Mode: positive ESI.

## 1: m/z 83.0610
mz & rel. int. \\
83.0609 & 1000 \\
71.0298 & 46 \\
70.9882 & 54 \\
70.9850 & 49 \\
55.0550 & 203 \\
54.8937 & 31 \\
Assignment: Best ion formula, uncertain: C4H7N2+. Retention 2.9 min.

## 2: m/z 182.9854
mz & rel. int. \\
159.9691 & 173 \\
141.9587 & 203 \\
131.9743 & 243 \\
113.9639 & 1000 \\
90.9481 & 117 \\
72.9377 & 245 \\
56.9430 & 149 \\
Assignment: Likely inorganic or metal-containing ion. Estimated probability 0.80. Retention 2.9 min.

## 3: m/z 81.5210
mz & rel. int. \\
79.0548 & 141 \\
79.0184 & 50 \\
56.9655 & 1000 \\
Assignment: No confident match or formula. Retention 2.9 min.

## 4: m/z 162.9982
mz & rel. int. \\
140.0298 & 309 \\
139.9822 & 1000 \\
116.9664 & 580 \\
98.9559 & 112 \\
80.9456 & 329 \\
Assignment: Likely inorganic or metal-containing ion. Estimated probability 0.80. Retention 2.9 min.

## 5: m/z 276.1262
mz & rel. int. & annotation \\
276.1270 & 265 & precursor \\
259.0997 & 719 & C12H19O4S+ \\
257.9672 & 48 &  \\
252.8722 & 471 &  \\
234.9518 & 502 &  \\
226.8934 & 504 &  \\
211.9289 & 145 &  \\
208.8828 & 506 &  \\
199.0968 & 353 & C10H15O4+ \\
198.8981 & 52 &  \\
197.8907 & 69 &  \\
184.9303 & 53 &  \\
181.0860 & 482 & C10H13O3+ \\
180.8877 & 334 &  \\
163.0754 & 619 & C10H11O2+ \\
153.0909 & 81 & C9H13O2+ \\
145.0651 & 49 & C10H9O+ \\
135.0806 & 1000 & C9H11O+ \\
121.0652 & 322 & C8H9O+ \\
117.0701 & 197 & C9H9+ \\
113.9635 & 145 &  \\
107.0859 & 55 & C8H11+ \\
107.0492 & 170 & C7H7O+ \\
93.0705 & 468 & C7H9+ \\
91.0547 & 220 & C7H7+ \\
79.0548 & 167 & C6H7+ \\
72.9377 & 139 &  \\
56.9655 & 42 &  \\
Assignment: Ion C12H22NO4S+, likely [M+NH4]+ of C12H18O4S; structure open. Estimated probability 0.84. Retention 3.0 min.

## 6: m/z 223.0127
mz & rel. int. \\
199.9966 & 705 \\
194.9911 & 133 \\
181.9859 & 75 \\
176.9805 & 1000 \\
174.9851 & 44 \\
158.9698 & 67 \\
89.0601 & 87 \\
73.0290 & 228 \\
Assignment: Fragments with one fitting formula: 73.0290 C3H5O2+. Retention 3.0 min.

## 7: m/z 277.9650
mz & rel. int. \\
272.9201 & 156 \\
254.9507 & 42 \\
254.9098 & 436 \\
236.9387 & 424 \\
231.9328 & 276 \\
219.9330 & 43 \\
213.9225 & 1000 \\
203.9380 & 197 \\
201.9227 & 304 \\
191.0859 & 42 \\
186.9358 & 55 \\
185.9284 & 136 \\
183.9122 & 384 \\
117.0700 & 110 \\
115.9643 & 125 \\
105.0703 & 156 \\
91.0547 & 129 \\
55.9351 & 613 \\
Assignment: Likely inorganic or metal-containing ion. Estimated probability 0.80. Retention 3.0 min.

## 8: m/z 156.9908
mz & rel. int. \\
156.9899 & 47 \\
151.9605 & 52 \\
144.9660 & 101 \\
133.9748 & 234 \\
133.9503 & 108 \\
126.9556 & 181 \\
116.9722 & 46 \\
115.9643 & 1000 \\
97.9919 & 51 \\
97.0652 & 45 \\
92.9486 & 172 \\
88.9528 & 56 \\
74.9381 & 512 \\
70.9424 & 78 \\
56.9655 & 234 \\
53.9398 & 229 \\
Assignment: Likely inorganic or metal-containing ion. Estimated probability 0.80. Retention 3.0 min.

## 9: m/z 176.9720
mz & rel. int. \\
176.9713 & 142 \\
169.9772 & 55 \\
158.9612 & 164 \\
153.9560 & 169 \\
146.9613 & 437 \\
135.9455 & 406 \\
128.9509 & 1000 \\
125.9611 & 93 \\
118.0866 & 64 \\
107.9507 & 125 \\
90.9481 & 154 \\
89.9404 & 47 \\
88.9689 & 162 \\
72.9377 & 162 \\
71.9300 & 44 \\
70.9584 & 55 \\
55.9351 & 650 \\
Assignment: Likely inorganic or metal-containing ion. Estimated probability 0.80. Retention 3.0 min.

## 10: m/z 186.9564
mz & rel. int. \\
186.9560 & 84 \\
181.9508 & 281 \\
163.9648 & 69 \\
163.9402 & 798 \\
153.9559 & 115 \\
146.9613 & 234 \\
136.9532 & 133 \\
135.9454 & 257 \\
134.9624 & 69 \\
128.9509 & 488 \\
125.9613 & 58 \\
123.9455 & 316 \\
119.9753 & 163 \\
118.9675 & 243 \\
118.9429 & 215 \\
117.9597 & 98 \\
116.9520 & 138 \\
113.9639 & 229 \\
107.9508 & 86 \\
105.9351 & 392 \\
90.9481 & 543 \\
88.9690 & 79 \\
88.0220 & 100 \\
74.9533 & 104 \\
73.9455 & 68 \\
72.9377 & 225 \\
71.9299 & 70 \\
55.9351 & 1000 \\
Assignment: Likely inorganic or metal-containing ion. Estimated probability 0.80. Retention 3.0 min.

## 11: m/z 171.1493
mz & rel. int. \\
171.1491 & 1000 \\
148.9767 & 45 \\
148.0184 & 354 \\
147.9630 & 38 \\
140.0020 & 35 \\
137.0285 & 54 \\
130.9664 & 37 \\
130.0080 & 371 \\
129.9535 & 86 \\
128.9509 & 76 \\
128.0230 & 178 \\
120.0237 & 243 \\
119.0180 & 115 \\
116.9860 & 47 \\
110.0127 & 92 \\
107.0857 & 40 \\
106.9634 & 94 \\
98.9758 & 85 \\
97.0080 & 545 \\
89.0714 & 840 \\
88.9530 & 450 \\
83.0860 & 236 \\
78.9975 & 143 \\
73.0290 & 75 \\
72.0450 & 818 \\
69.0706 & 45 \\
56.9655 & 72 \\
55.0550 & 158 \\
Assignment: Tentatively 3-Cyclohexyl-1,1-dimethylurea, CN(C)C(=O)NC1CCCCC1 (C9H18N2O, [M+H]+). Retention 3.1 min.

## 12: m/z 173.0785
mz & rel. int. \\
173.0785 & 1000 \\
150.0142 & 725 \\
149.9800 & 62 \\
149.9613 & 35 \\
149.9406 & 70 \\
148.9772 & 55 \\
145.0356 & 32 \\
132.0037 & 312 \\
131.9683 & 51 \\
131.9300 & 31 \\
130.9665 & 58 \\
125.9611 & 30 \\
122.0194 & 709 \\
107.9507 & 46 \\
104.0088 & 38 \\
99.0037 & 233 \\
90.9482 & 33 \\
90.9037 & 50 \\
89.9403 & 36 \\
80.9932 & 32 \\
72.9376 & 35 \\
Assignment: Ion formula C6H14NaO4+; adduct and structure open. Another ion of the same compound would help confirm this. Some main peaks are unassigned, so the spectrum may be mixed. Retention 3.1 min.

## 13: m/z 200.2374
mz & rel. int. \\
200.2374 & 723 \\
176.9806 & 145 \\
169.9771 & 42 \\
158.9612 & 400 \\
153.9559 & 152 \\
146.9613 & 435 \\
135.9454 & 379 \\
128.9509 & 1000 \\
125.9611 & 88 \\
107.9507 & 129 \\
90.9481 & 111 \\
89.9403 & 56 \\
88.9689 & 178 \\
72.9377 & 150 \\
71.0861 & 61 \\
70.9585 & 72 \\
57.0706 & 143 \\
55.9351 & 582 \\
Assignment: Best ion formula, uncertain: C13H30N+. The call may need more than this one scan. Some main peaks are unassigned, so the spectrum may be mixed. Retention 3.1 min.

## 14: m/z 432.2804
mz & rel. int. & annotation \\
415.2526 & 389 &  \\
221.1379 & 43 &  \\
177.1120 & 215 & C8H17O4+ (piece *CCOCCOCCOCCO) \\
133.0860 & 656 & C6H13O3+ (piece *CCOCCOCCO) \\
89.0602 & 1000 & C4H9O2+ (piece *CCOCCO) \\
Assignment: [M+NH4]+ of C18H38O10, probably Nonaethylene glycol, OCCOCCOCCOCCOCCOCCOCCOCCOCCO. Class: Organooxygen compounds. Estimated probability 0.88. Retention 3.1 min.
Possible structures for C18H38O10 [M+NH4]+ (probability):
Nonaethylene glycol, OCCOCCOCCOCCOCCOCCOCCOCCOCCO 88%
not listed 12%

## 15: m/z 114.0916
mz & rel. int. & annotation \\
114.0915 & 1000 & precursor \\
108.9586 & 11 &  \\
100.0061 & 8 &  \\
97.0652 & 30 & C6H9O+ \\
96.0812 & 73 & C6H10N+ \\
91.0577 & 8 &  \\
91.0010 & 11 &  \\
90.9481 & 74 &  \\
86.0968 & 8 & C5H12N+ \\
86.0604 & 12 & C4H8NO+ \\
79.0548 & 105 & C6H7+ \\
72.9377 & 158 &  \\
72.0814 & 8 & C4H10N+ \\
71.0861 & 7 & C5H11+ \\
69.0705 & 80 & C5H9+ \\
68.0501 & 30 & C4H6N+ \\
67.0549 & 9 & C5H7+ \\
55.0550 & 11 & C4H7+ \\
Assignment: Ion C6H12NO+, likely [M+H]+ of C6H11NO; structure open. Estimated probability 0.77. Retention 3.2 min.
Possible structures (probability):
Caprolactam, OC1=NCCCCC1 as [M+H]+ 12%
Aminocaproic acid, NCCCCCC(=O)O as [M+H-H2O]+ 4%
Leucine, CC(C)CC(N)C(=O)O as [M+H-H2O]+ 4%
3-iminohexan-2-one, CCCC(=N)C(C)=O as [M+H]+ 3%
not listed 77%

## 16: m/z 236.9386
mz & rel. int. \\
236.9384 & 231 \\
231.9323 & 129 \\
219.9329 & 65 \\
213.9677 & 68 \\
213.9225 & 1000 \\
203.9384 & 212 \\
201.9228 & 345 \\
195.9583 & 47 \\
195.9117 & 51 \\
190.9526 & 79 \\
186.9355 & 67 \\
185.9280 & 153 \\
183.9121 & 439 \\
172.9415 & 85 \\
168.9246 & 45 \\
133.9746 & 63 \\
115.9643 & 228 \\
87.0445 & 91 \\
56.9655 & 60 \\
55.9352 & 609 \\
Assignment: Likely inorganic or metal-containing ion. Estimated probability 0.80. Retention 3.2 min.

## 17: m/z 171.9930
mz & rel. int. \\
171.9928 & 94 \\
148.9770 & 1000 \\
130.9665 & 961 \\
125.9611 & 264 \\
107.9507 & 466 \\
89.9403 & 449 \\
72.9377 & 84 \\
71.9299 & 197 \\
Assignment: Likely inorganic or metal-containing ion. Estimated probability 0.80. Retention 3.2 min.

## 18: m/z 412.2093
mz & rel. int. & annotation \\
412.2091 & 452 & precursor \\
394.1992 & 61 & C17H33NO7P+ \\
184.0733 & 857 & C5H15NO4P+ \\
125.0000 & 223 & C2H6O4P+ \\
109.1015 & 71 & C8H13+ \\
104.1073 & 1000 & C5H14NO+ \\
86.0969 & 432 & C5H12N+ \\
67.0548 & 87 & C5H7+ \\
60.0815 & 142 & C3H10N+ \\
Assignment: A weak lead: LPC 9:1;O, C17H34NO8P, [M+H]+. Estimated probability 0.76. Retention 3.3 min.

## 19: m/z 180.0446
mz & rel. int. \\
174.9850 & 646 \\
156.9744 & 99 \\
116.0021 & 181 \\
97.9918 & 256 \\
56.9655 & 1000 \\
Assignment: Probably not a sample metabolite as such: calcium adduct ion, CaC6H10N3O+. Estimated probability 0.59. Retention 3.3 min.

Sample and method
MS platform: Q Exactive
Sample: method: polar C18, positive mode, Q Exactive; run type: pooled QC
Dataset: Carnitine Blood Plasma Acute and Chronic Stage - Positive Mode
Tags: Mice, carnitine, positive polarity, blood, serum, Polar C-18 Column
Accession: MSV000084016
